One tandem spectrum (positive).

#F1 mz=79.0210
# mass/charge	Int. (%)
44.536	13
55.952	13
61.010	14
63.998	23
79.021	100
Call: Losses from the precursor: H2O to 61.010. Tentatively Dimethyl sulfoxide, C[S+](C)[O-] or a related isomer (C2H6OS, [M+H]+). Elutes at 652 s. CE 50.
Possible structures for C2H6OS [M+H]+ (probability): Dimethyl sulfoxide, C[S+](C)[O-] (0.34) | 2-Mercaptoethanol, OCCS (0.17) | not listed (0.49)

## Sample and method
Instrument: Thermo Orbitrap Exploris 240
Run type: pooled QC
Sample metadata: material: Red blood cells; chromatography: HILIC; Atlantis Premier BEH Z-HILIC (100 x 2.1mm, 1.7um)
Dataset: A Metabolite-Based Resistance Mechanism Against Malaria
